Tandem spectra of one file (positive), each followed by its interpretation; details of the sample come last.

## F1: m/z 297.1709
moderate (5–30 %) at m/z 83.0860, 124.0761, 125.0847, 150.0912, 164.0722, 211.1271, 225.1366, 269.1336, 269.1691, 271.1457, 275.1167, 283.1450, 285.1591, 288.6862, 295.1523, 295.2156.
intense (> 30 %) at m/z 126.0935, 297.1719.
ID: Composition C16H25O5+; not identified further. This scan alone may not settle the call. Much of the strong signal is not assigned to this ion. RT = 4.1 min

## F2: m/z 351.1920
faint (≤ 5 %) at m/z 129.1057, 313.2423.
moderate (5–30 %) at m/z 95.0894, 109.1037, 124.0771 [C7H10NO+], 136.0767 [C8H10NO+], 163.1064, 165.0727, 183.0853, 295.2237, 331.2344, 333.1694, 335.2275, 349.1427, 349.2032, 351.1892 [C18H27N2O5+ (precursor)].
intense (> 30 %) at m/z 164.0710 [C9H10NO2+ (C9H17NO3 lost)], 182.0815 [C9H12NO3+ (C9H15NO2 lost)].
ID: C18H27N2O5+; most likely C18H26N2O5 as [M+H]+. No structure assigned. This scan alone may not settle the call. RT = 3.8 min

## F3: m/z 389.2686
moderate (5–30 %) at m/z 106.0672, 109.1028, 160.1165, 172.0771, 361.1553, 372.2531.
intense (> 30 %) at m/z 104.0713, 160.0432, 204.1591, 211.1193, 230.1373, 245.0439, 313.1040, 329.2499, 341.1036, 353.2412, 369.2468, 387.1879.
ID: Tentative composition C24H37O4+. This scan alone may not settle the call. Much of the strong signal is not assigned to this ion. RT = 4.0 min

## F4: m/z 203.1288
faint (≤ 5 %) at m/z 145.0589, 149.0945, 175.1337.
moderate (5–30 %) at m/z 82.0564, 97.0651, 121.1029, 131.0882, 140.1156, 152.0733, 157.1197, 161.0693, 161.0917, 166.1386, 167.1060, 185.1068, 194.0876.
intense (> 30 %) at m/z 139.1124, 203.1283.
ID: C10H19O4+; most likely C10H18O4 as [M+H]+. No structure assigned. RT = 3.9 min

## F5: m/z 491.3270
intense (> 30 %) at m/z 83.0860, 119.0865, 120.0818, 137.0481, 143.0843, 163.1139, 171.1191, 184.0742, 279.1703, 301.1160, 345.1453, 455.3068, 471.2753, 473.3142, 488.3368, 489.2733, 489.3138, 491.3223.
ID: Mass differences fit H2O to 473.3142, 2 H2O to 455.3068. Small ions: 120.0818 C8H10N+, 119.0865 C9H11+, 83.0860 C6H11+. Often a marker: 120.0818 (phenylalanine immonium); isomers are possible. RT = 4.0 min

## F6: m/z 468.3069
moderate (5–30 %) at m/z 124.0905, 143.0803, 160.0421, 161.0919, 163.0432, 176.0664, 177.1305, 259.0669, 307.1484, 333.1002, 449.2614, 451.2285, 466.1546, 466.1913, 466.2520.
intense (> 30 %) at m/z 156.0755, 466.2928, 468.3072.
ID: Tentative composition C24H42N3O6+. This scan alone may not settle the call. RT = 3.9 min

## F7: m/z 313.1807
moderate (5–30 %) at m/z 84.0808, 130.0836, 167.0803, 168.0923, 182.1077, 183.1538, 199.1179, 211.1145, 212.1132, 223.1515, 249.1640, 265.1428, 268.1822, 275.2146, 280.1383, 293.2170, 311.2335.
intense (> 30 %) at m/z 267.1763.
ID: Mass differences fit CH2O2 to 267.1763, CH2O2 + H2O to 249.1640. Small ions: 84.0808 C5H10N+. RT = 4.1 min

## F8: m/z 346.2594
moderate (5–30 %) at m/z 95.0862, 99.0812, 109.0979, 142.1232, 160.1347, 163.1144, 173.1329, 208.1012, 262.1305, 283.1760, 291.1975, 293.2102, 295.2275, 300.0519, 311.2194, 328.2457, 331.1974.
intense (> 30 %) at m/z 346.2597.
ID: Tentative composition C18H36NO5+. RT = 4.0 min

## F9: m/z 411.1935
faint (≤ 5 %) at m/z 119.0507, 148.0495, 218.1192, 236.1476, 261.1279, 409.2727.
moderate (5–30 %) at m/z 145.0282 [C9H5O2+], 149.0600 [C9H9O2+], 178.0582, 235.0627, 266.1564, 291.1279, 409.2233.
intense (> 30 %) at m/z 147.0447 [C9H7O2+ coumaroyl acylium], 177.0564 [C10H9O3+ feruloyl acylium], 235.1447 [C13H19N2O2+ (*NCCCCNC(=O)C=Cc1ccc(O)cc1)], 265.1547 [C14H21N2O3+ (C9H6O2 lost)], 411.1931 [C23H27N2O5+ (precursor)].
ID: [M+H]+ of C23H26N2O5, probably COc1cc(C=CC(=O)NCCCCNC(=O)C=Cc2ccc(O)cc2)ccc1O. Class: Cinnamic acids and derivatives. RT = 3.9 min.
Possible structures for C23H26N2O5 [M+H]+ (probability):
  COc1cc(C=CC(=O)NCCCCNC(=O)C=Cc2ccc(O)cc2)ccc1O 0.70
  Coumaroyl feruloylputrescine, COc1cc(C=CC(=O)N(CCCCN)C(=O)C=Cc2ccc(O)cc2)ccc1O 0.04
  not listed 0.26

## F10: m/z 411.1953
moderate (5–30 %) at m/z 149.0591 [C9H9O2+], 178.0590, 218.1163 [C13H16NO2+ (C10H11NO3 lost)], 235.0626, 236.1491, 261.1214, 265.1577 [C19H21O+ (C4H6N2O4 lost)], 266.1587, 275.1279 [C16H19O4+ (C7H8N2O lost)], 291.1252 [C16H19O5+ (C7H8N2 lost)], 292.1315, 409.1898, 409.2249.
intense (> 30 %) at m/z 145.0290 [C9H5O2+], 147.0448 [C9H7O2+], 177.0555 [C10H9O3+], 235.1459 [C13H19N2O2+ (C10H8O3 lost)], 411.1920 [C23H27N2O5+ (precursor)].
ID: Tentatively COc1cc(C=CC(=O)NCCCCNC(=O)C=Cc2ccc(O)cc2)ccc1O (C23H26N2O5, [M+H]+). Class: Cinnamic acids and derivatives. RT = 3.9 min.
Possible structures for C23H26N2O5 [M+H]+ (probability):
  COc1cc(C=CC(=O)NCCCCNC(=O)C=Cc2ccc(O)cc2)ccc1O 0.70
  Coumaroyl feruloylputrescine, COc1cc(C=CC(=O)N(CCCCN)C(=O)C=Cc2ccc(O)cc2)ccc1O 0.04
  not listed 0.26

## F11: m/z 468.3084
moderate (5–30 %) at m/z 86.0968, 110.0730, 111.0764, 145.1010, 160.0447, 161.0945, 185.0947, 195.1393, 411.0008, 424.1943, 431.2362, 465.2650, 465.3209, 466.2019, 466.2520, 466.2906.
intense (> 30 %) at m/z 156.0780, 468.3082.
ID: Tentative composition C24H42N3O6+. This scan alone may not settle the call. RT = 4.0 min

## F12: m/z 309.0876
faint (≤ 5 %) at m/z 121.1024, 180.0831, 204.0655 [C11H10NO3+ (C6H3NO lost)], 207.0904, 217.0754 [C15H9N2+ (C2H4O4 lost)], 234.0784, 235.0831, 245.0759, 274.0911, 275.2010, 291.1927, 307.1445.
moderate (5–30 %) at m/z 205.0781 [C14H9N2+ (C3H4O4 lost)], 206.0850, 264.0847, 281.0929 [C16H13N2O3+ (CO lost)].
intense (> 30 %) at m/z 263.0823 [C16H11N2O2+ (CH2O2 lost)], 309.0870 [C17H13N2O4+ (precursor)].
ID: [M+H]+ of C17H12N2O4, probably Flazin, O=C(O)c1cc2c([nH]c3ccccc32)c(-c2ccc(CO)o2)n1. Class: Harmala alkaloids. RT = 4.0 min.
Possible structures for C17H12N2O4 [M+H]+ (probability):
  Flazin, O=C(O)c1cc2c([nH]c3ccccc32)c(-c2ccc(CO)o2)n1 0.79
  not listed 0.21

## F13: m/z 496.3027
faint (≤ 5 %) at m/z 116.0711, 175.0788, 185.0876, 195.1027, 288.1169, 412.2180, 459.2709, 477.1745, 477.2686, 493.2890, 493.7223, 494.2284.
moderate (5–30 %) at m/z 104.1089, 125.0003 [C2H6O4P+], 478.2926 [C23H45NO7P+ (H2O lost)], 494.2818.
intense (> 30 %) at m/z 184.0734 [C5H15NO4P+], 496.3033 [C23H47NO8P+ (precursor)].
ID: Tentatively the lipid PC 15:0 (C23H46NO8P, [M+H]+). RT = 4.0 min

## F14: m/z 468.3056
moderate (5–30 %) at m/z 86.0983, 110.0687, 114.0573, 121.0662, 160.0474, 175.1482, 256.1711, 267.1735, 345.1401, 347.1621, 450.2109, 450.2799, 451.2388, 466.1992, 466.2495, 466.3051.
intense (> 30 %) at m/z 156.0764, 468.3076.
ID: Tentative composition C24H42N3O6+. This scan alone may not settle the call. RT = 4.0 min

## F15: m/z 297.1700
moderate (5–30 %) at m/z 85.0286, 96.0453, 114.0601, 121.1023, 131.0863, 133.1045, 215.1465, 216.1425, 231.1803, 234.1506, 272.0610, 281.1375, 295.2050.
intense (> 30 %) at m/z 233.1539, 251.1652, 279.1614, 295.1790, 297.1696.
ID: Mass differences fit H2O to 279.1614, CH2O2 to 251.1652, CH2O2 + H2O to 233.1539. Small ions: 131.0863 C10H11+, 121.1023 C9H13+, 85.0286 C4H5O2+. RT = 4.0 min

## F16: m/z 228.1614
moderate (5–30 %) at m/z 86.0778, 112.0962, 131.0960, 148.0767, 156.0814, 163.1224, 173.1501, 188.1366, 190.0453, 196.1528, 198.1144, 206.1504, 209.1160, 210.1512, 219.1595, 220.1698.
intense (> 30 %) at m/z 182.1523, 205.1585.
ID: Tentative composition C12H22NO3+. This scan alone may not settle the call. Much of the strong signal is not assigned to this ion. RT = 4.1 min

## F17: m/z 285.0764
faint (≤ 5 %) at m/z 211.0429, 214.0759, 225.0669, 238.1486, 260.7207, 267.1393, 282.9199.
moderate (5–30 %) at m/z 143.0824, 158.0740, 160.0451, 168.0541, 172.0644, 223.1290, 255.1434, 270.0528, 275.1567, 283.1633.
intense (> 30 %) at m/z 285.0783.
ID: Tentative composition C16H13O5+. RT = 3.9 min

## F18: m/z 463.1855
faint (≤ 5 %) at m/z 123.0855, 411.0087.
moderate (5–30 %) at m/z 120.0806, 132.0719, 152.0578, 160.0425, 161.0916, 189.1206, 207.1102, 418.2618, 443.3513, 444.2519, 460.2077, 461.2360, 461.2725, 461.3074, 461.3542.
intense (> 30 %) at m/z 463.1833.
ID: Composition C24H28N2NaO6+; not identified further. Another ion of the same compound would help confirm this. RT = 4.0 min

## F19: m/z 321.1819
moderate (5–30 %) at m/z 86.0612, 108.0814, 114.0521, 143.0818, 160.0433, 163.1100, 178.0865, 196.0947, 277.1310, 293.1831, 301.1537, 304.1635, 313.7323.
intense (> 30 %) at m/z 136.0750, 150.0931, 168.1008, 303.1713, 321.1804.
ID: Tentative composition C17H25N2O4+. RT = 3.9 min

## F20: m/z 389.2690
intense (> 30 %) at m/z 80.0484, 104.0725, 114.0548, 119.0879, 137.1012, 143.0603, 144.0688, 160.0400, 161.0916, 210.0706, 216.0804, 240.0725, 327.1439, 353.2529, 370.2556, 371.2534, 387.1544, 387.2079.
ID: Composition C24H37O4+; not identified further. This scan alone may not settle the call. Much of the strong signal is not assigned to this ion. RT = 3.9 min

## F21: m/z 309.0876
faint (≤ 5 %) at m/z 180.0825 [C13H10N+ (C4H3NO4 lost)], 204.0683, 207.0919 [C14H11N2+ (C3H2O4 lost)], 216.0705, 217.0756, 223.0623, 234.0804, 235.0854 [C15H11N2O+ (C2H2O3 lost)], 274.0905, 282.0963, 291.0768 [C17H11N2O3+ (H2O lost)], 291.1943.
moderate (5–30 %) at m/z 205.0776 [C14H9N2+ (C3H4O4 lost)], 206.0839, 264.0853, 281.0944 [C16H13N2O3+ (CO lost)].
intense (> 30 %) at m/z 263.0824 [C16H11N2O2+ (CH2O2 lost)], 309.0877 [C17H13N2O4+ (precursor)].
ID: [M+H]+ of C17H12N2O4, probably Flazin, O=C(O)c1cc2c([nH]c3ccccc32)c(-c2ccc(CO)o2)n1. Class: Harmala alkaloids. RT = 3.9 min.
Possible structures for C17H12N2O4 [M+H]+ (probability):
  Flazin, O=C(O)c1cc2c([nH]c3ccccc32)c(-c2ccc(CO)o2)n1 0.80
  not listed 0.20

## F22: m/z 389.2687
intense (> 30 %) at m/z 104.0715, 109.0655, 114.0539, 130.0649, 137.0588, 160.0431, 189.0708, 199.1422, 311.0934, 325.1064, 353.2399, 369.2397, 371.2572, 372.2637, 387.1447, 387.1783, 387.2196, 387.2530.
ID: Tentative composition C24H37O4+. Much of the strong signal is not assigned to this ion. RT = 4.0 min

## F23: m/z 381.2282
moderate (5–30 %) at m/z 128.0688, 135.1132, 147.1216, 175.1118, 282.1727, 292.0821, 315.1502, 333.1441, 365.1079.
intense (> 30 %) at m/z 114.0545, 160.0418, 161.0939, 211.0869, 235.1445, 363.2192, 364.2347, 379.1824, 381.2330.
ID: Mass differences fit H2O to 363.2192. RT = 3.8 min

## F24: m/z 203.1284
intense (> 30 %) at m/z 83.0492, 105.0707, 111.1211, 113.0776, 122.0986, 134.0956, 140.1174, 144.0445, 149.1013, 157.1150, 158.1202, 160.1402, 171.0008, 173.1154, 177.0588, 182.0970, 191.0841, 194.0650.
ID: No confident match or formula. RT = 3.9 min

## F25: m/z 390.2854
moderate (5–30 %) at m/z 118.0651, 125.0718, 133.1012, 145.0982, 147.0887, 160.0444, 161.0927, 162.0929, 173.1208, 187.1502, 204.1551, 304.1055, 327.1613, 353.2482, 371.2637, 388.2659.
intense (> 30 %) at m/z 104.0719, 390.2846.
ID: Small ions: 118.0651 C8H8N+, 104.0719 C4H10NO2+. RT = 4.1 min

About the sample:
Species: Mus musculus
Mass spectrometer: maXis
Preparation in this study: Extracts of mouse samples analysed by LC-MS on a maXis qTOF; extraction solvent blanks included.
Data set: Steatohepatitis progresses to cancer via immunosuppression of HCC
Keywords: HCC, NAFLD, NASH
